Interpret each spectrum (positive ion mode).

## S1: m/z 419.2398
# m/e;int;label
107.0843;2;C8H11+
121.0991;3;
133.1027;3;
135.1133;2;
143.0846;2;C11H11+
145.1001;2;C11H13+
207.0948;2;C10H16NaO3+
208.1648;2;
233.1102;4;C12H18NaO3+
271.1615;3;C16H24NaO2+
289.1759;2;
319.1847;2;
341.2070;10;
342.2125;3;
357.2007;7;
358.2035;2;
359.2188;44;
360.2192;7;
361.2328;7;
375.0204;2;
401.2277;2;C22H34NaO5+ (loss of H2O)
416.2485;2;
417.1895;2;
417.2603;8;
419.2391;100;C22H36NaO6+ precursor
Result: Ion C22H36NaO6+, likely [M+Na]+ of C22H36O6; structure open. A better scan would help confirm this. (p = 0.91). Retention 5.8 min.

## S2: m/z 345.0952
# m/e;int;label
151.0367;2;
259.0580;5;C14H11O5+ (loss of C4H6O2)
287.0534;12;C15H11O6+ (loss of C3H6O)
288.0574;2;
301.0688;4;
302.0759;5;
315.0482;16;C16H11O7+ (loss of C2H6)
316.0529;3;
329.0631;13;C17H13O7+ (loss of CH4)
330.0720;100;
331.0753;15;
345.0951;42;C18H17O7+ precursor
Result: Tentatively Pachypodol, COc1cc(O)c2c(=O)c(OC)c(-c3ccc(O)c(OC)c3)oc2c1 (C18H16O7, [M+H]+). Class: Flavonoids. (p = 0.50). Retention 6.1 min.
Candidates for C18H16O7 [M+H]+, with the chance of each: 0.50 Pachypodol, COc1cc(O)c2c(=O)c(OC)c(-c3ccc(O)c(OC)c3)oc2c1; 0.11 Ayanin, COc1cc(O)c2c(=O)c(OC)c(-c3ccc(OC)c(O)c3)oc2c1; 0.39 something else

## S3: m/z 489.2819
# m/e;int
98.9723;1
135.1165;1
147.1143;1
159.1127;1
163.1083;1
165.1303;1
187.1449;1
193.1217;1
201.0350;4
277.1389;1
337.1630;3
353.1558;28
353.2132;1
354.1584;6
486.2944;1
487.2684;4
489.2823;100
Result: No confident formula. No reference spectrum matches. Retention 6.1 min.

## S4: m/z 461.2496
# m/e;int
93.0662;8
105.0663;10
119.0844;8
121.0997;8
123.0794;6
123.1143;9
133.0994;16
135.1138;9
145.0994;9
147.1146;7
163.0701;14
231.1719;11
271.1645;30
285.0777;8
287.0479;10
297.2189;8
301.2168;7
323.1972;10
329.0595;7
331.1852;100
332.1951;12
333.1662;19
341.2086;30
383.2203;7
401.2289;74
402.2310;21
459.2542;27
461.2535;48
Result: Losses from the precursor: C2H4O2 to 401.2289. No confident formula. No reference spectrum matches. Retention 6.4 min.

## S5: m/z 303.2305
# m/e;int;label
91.0514;24;
105.0671;30;C8H9+
107.0832;20;C8H11+
117.0676;26;C9H9+
119.0839;40;C9H11+
121.0986;23;C9H13+
129.0672;19;C10H9+
131.0835;46;C10H11+
133.0989;89;C10H13+
141.0682;20;C11H9+
143.0822;45;C11H11+
145.0973;35;
147.0405;57;
147.1144;89;C11H15+
154.0771;19;
155.0829;59;C12H11+
156.0892;23;
157.0985;42;C12H13+
159.1130;29;
169.0995;100;
171.1146;31;C13H15+
183.1154;52;
185.1293;27;C14H17+
197.1309;52;
199.1450;41;C15H19+
211.1455;68;
225.1605;47;C17H21+ (loss of C3H10O2)
267.2086;30;C20H27+ (loss of 2 H2O)
Result: Ion formula C20H31O2+; adduct and structure open. (p = 0.99). Retention 6.5 min.

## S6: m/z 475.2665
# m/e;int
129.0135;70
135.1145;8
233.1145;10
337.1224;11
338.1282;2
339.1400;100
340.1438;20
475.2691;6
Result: Formula candidates: C25H40NaO7+ 0.20. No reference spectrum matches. Retention 8.1 min.

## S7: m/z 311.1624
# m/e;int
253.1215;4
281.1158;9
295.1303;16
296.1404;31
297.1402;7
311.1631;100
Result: Formula candidates: C20H23O3+ 0.81. The first would be C20H22O3 as [M+H]+. Under C20H23O3+: fragments: 295.1303 C19H19O3+, 281.1158 C18H17O3+, 253.1215 C17H17O2+. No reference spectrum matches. Retention 8.4 min.

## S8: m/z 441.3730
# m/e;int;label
95.0840;5;C7H11+
107.0836;6;C8H11+
109.0985;5;C8H13+
119.0838;5;C9H11+
121.1028;4;
123.0784;28;C8H11O+
125.0940;3;
133.0985;8;C10H13+
135.0784;9;C9H11O+
135.1148;16;C10H15+
147.1137;21;C11H15+
148.1198;3;
149.1295;6;C11H17+
159.1161;5;C12H15+
161.1341;5;
163.1071;4;
163.1476;9;C12H19+
173.1317;6;C13H17+
189.1616;42;C14H21+
190.1664;10;
191.1803;6;
201.1618;30;C15H21+
207.1722;57;C14H23O+
208.1748;7;
219.1729;100;C15H23O+
220.1739;15;
423.3630;7;
441.3719;19;C30H49O2+ precursor
Result: Ion C30H49O2+, likely [M+H]+ of C30H48O2; structure open. (p = 0.81). Retention 8.9 min.

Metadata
Source given for the study: food metagenome
Mass spectrometer: maXis
Preparation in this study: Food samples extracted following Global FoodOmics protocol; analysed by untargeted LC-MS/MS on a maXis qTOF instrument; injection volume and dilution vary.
Sample: material: Mediterranean Oregano Leaves; method: dilution 1x
Dataset: GFOP - subsets - Qemistree
Tags: food, global foodomics
